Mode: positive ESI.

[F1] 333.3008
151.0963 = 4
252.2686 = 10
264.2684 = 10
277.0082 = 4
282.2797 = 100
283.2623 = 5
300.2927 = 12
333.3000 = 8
Best ion formula, uncertain: C19H41O4+. This scan alone may not settle the call. Some main peaks are unassigned, so the spectrum may be mixed. RT 112 s.

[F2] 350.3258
57.0732 = 7
71.0883 = 7
85.1026 = 5
89.0608 = 8
133.0850 = 4
137.0461 = 3
138.0486 = 4
151.0962 = 44 C6H15O4+ (loss of C13H29N)
252.2696 = 5 C17H34N+ (loss of C2H10O4)
264.2699 = 5 C18H34N+ (loss of CH10O4)
277.0099 = 2
282.2798 = 48 C18H36NO+ (loss of CH8O3)
300.2912 = 6 C18H38NO2+ (loss of CH6O2)
333.3011 = 100 C19H41O4+ (loss of NH3)
350.3290 = 19 precursor
Best ion formula, uncertain: C19H44NO4+. Confidence 0.77. RT 112 s.

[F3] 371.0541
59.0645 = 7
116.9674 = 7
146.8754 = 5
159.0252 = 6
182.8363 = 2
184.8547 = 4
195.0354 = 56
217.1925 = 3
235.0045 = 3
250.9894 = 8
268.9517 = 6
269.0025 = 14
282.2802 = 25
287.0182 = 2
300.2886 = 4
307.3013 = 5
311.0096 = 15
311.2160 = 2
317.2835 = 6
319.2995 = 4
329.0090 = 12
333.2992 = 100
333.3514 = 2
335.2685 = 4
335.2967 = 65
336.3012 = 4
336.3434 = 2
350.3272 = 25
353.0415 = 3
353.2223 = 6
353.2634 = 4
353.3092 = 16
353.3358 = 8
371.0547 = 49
Likely metal adduct ion. This scan alone may not settle the call. Confidence 0.76. RT 112 s.

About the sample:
Species: Rattus norvegicus
Preparation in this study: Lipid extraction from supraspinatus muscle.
Run details: time: 60 days after surgery; material: supraspinatus muscle; health: rotator cuff tear; setting: right shoulder
Dataset: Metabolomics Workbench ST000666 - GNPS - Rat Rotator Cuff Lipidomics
